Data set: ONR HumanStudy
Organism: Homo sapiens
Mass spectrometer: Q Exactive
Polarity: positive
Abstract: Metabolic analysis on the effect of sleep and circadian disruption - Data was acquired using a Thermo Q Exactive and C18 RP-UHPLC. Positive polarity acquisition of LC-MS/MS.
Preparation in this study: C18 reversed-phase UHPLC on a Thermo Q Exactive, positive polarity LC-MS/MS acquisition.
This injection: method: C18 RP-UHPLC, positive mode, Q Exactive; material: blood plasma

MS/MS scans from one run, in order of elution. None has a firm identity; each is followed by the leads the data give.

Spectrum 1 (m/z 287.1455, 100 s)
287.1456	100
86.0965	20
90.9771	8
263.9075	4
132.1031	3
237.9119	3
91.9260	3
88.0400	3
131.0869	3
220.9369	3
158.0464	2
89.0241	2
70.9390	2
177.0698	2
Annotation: By mass alone: 89.0241 C3H5O3+, 86.0965 C5H12N+. Possible markers: 86.0965 (leucine or isoleucine immonium). No confident formula. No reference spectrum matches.

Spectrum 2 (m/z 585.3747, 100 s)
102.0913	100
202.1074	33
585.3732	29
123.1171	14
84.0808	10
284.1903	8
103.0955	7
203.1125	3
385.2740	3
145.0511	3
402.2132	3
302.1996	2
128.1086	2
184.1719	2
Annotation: Ion formula probably C30H53N2O9+. Estimated probability 0.69.
Annotated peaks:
585.3732: C30H53N2O9+ precursor
202.1074: C9H16NO4+
123.1171: C9H15+
102.0913: C5H12NO+
84.0808: C5H10N+
Candidates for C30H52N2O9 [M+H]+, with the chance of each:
CC1(C)CC(OC(=O)CCC(=O)OC2CC(C)(C)N(CCOC(=O)CCC(=O)O)C(C)(C)C2)CC(C)(C)N1CCO (in silico): 10%
other: 90%

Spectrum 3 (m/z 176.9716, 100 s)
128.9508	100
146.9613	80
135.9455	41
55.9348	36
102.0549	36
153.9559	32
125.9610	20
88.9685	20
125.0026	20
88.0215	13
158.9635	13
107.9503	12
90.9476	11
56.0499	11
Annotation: Reads as inorganic or metal-containing ion. Estimated probability 0.80.

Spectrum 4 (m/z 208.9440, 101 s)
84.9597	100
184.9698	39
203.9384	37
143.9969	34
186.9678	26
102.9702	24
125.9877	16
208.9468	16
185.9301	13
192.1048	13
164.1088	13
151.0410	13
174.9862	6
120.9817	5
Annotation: Reads as inorganic or metal-containing ion. Estimated probability 0.80.

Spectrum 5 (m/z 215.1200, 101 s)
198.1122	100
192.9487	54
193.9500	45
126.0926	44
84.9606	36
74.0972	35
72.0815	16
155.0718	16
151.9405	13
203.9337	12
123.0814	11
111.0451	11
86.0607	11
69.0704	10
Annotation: By mass alone: 123.0814 C8H11O+, 86.0607 C4H8NO+, 74.0972 C4H12N+, 69.0704 C5H9+. No confident formula. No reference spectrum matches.

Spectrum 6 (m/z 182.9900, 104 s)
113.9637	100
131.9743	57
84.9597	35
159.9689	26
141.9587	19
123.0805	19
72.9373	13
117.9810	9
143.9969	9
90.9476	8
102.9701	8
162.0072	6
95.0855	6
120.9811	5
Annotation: Reads as inorganic or metal-containing ion. Estimated probability 0.80.

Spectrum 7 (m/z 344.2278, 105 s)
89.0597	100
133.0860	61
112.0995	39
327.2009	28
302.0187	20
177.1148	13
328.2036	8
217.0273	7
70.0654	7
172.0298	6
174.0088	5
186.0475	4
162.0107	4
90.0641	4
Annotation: Likely heptaethylene glycol, OCCOCCOCCOCCOCCOCCOCCO (C14H30O8, [M+NH4]+). Likely class: Organooxygen compounds. Estimated probability 0.90.
Annotated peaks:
327.2009: C14H31O8+ (loss of NH3)
177.1148: C11H15NO+•
133.0860: C6H13O3+ from *CCOCCOCCO
89.0597: C4H9O2+ from *CCOCCO
Candidates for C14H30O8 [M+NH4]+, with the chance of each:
heptaethylene glycol, OCCOCCOCCOCCOCCOCCOCCO: 90%
other: 10%

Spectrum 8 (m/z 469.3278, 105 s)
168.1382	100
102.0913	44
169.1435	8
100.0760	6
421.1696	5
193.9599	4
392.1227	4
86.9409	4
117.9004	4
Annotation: By mass alone: 100.0760 C5H10NO+. Tentative formulas, best first: C25H45N2O6+ (60% of fragment height). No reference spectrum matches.

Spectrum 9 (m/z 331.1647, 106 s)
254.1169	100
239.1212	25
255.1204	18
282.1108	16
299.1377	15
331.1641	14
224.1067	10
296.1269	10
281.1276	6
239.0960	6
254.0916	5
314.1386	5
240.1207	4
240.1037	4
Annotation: C18H23N2O4+; most likely C18H22N2O4 as [M+H]+. No structure assigned. Estimated probability 0.82.
Annotated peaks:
331.1641: C18H23N2O4+ precursor
314.1386: C18H20NO4+ (loss of NH3)
299.1377: C17H19N2O3+ (loss of CH4O)
296.1269: C18H18NO3+ (loss of H2O + NH3)
282.1108: C17H16NO3+ (loss of CH7NO)
281.1276: C17H17N2O2+ (loss of CH6O2)
254.1169: C16H16NO2+ (loss of C2H7NO2)
224.1067: C15H14NO+ (loss of C3H9NO3)

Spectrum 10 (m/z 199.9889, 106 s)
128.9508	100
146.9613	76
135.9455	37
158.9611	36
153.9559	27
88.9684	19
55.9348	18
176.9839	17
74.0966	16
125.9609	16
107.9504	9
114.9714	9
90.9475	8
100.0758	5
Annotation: Reads as inorganic or metal-containing ion. Estimated probability 0.80.

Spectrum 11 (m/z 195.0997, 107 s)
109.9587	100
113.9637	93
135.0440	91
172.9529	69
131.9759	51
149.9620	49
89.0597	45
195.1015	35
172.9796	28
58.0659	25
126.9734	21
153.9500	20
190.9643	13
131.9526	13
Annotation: By mass alone: 89.0597 C4H9O2+, 58.0659 C3H8N+. Possible markers: 89.0597 (polyethylene glycol unit). No confident formula. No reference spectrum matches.

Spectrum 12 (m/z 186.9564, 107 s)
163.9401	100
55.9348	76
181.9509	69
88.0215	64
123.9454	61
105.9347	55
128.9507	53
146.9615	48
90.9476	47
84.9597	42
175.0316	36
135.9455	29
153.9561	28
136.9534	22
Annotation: Reads as inorganic or metal-containing ion. Estimated probability 0.80.

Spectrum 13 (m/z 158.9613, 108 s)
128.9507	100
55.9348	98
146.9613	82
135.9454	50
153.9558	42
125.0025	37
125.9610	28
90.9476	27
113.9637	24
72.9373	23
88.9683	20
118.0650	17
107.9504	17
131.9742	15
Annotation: Reads as inorganic or metal-containing ion. Estimated probability 0.80.

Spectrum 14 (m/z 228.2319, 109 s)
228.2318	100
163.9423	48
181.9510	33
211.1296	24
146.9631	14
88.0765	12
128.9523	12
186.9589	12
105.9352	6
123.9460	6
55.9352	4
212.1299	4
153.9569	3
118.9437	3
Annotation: Reads as inorganic or metal-containing ion. Estimated probability 0.80.

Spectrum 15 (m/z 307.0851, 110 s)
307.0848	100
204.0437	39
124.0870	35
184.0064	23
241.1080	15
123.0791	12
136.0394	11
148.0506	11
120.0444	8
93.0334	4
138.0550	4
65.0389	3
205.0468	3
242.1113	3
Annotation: Likely Cc1cc(C)nc(NS(=O)(=O)c2ccc(NC=O)cc2)n1 (C13H14N4O3S, [M+H]+). Estimated probability 0.73.
Annotated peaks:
307.0848: C13H15N4O3S+ precursor
241.1080: C13H13N4O+ (loss of H2O2S)
204.0437: C6H10N3O3S+ (loss of C7H5N)
184.0064: C7H6NO3S+ from *S(=O)(=O)c1ccc(NC=O)cc1
148.0506: C7H6N3O+ (loss of C6H9NO2S)
138.0550: C7H8NO2+ (loss of C6H7N3OS)
136.0394: C7H6NO2+ (loss of C6H9N3OS)
124.0870: C6H10N3+ from *Nc1nc(C)cc(C)n1
123.0791: C6H9N3+•
120.0444: C7H6NO+ from *c1ccc(NC=O)cc1
93.0334: C6H5O+
65.0389: C5H5+
Candidates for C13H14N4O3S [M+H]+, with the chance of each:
Cc1cc(C)nc(NS(=O)(=O)c2ccc(NC=O)cc2)n1: 73%
other: 27%

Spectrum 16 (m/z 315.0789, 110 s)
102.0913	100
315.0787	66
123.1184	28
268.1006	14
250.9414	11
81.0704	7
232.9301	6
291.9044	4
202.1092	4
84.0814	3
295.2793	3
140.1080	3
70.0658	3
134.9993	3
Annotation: Likely EDTA, O=C(O)CN(CCN(CC(=O)O)CC(=O)O)CC(=O)O (C10H16N2O8, [M+Na]+). Likely class: Carboxylic acids and derivatives. This scan alone may not settle the call. Estimated probability 0.79.
Annotated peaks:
315.0787: C10H16N2NaO8+ precursor
102.0913: C5H12NO+
81.0704: C6H9+
Candidates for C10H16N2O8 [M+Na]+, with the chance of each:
EDTA, O=C(O)CN(CCN(CC(=O)O)CC(=O)O)CC(=O)O: 79%
O=CC(O)N(CCN(CC(=O)O)CC(=O)O)CC(=O)O: 4%
other: 17%

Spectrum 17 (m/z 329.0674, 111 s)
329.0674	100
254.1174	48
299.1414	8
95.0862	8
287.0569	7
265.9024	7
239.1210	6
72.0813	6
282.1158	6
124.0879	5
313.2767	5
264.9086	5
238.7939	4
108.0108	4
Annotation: The ion is C13H14N4NaO3S+. Another ion of the same compound would help confirm this.

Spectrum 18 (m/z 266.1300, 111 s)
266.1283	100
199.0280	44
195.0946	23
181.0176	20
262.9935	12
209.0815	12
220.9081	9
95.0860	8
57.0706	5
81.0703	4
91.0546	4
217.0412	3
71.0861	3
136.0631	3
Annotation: Ion formula probably C16H16N3O+. This scan alone may not settle the call.

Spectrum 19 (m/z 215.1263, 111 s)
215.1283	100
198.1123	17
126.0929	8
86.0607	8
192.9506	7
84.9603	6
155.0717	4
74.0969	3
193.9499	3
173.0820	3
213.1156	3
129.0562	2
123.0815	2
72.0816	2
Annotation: By mass alone: 74.0969 C4H12N+, 72.0816 C4H10N+. No confident formula. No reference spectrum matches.

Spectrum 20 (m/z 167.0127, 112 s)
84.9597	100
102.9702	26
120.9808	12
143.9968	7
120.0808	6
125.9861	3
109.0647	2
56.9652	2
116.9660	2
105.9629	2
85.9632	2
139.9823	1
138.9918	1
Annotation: Reads as inorganic or metal-containing ion. Estimated probability 0.80.

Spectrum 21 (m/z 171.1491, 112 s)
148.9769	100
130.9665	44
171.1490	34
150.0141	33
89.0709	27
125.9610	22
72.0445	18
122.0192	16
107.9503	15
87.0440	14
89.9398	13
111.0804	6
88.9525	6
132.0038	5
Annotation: Ion formula probably C9H19N2O+. Much of the strong signal is not assigned to this ion.

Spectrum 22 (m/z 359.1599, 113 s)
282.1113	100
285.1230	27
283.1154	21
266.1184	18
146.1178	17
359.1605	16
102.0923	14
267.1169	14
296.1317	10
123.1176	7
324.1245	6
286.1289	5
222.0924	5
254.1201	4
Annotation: By mass alone: 146.1178 C7H16NO2+, 123.1176 C9H15+, 102.0923 C5H12NO+. No confident formula. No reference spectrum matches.

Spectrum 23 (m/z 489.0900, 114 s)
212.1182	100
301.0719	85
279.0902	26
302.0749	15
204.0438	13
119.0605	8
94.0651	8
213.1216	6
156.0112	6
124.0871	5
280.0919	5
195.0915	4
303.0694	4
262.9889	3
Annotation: By mass alone: 119.0605 C7H7N2+, 94.0651 C6H8N+. No confident formula. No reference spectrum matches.

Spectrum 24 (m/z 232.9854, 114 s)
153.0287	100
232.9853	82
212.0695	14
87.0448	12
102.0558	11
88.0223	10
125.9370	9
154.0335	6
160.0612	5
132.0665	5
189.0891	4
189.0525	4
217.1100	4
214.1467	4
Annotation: Precursor loses SO3 to 153.0287. By mass alone: 153.0287 C6H5N2O3+. No confident formula. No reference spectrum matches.

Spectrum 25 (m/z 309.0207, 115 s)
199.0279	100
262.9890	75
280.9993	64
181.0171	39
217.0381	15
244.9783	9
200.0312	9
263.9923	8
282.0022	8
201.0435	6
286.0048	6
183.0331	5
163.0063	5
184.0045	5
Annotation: Likely calcium adduct ion: CaC11H13N2O4S+. Estimated probability 0.67.

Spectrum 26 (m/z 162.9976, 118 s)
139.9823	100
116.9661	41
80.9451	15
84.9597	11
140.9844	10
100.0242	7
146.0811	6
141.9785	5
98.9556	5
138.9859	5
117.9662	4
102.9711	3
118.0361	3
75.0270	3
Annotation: Reads as inorganic or metal-containing ion. Estimated probability 0.80.

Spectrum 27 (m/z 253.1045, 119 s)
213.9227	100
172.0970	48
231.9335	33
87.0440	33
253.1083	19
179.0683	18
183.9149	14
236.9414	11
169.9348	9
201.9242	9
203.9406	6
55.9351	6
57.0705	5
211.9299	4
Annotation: Ion formula probably C11H18NaO5+. This spectrum alone may not be enough to confirm it. Much of the strong signal is not assigned to this ion.

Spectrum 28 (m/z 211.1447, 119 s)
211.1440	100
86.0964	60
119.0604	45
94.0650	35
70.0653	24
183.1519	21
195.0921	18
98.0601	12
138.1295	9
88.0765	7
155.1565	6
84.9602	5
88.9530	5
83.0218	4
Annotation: Tentatively Cyclo(proline-leucine), CC(C)CC1NC(=O)C2CCCN2C1=O or a related isomer (C11H18N2O2, [M+H]+). Likely class: Carboxylic acids and derivatives. Estimated probability 0.61.
Annotated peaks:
211.1440: C11H19N2O2+ precursor
98.0601: C5H8NO+ (loss of C6H11NO)
94.0650: C6H8N+ (loss of C5H11NO2)
88.0765: C4H10NO+ (loss of C7H9NO)
86.0964: C5H12N+ (loss of C6H7NO2)
70.0653: C4H8N+ (loss of C7H11NO2)
Candidates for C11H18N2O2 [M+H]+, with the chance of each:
Cyclo(proline-leucine), CC(C)CC1NC(=O)C2CCCN2C1=O: 61%
other: 39%

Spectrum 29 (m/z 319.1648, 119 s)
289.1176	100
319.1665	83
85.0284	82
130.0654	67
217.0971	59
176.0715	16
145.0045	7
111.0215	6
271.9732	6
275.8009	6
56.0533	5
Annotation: Likely C[N+](C)(C)CC(CC(=O)[O-])OC(=O)Cc1c[nH]c2ccccc12 (C17H22N2O4, [M+H]+). Estimated probability 0.71.
Annotated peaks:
319.1665: C17H23N2O4+ precursor
289.1176: C15H17N2O4+ (loss of C2H6)
217.0971: C12H13N2O2+ (loss of C5H10O2)
176.0715: C10H10NO2+ from *OC(=O)Cc1c[nH]c2ccccc12
130.0654: C9H8N+ indolylmethyl (quinolinium)
85.0284: C4H5O2+ acylcarnitine marker
Candidates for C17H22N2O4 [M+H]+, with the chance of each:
C[N+](C)(C)CC(CC(=O)[O-])OC(=O)Cc1c[nH]c2ccccc12: 71%
other: 29%
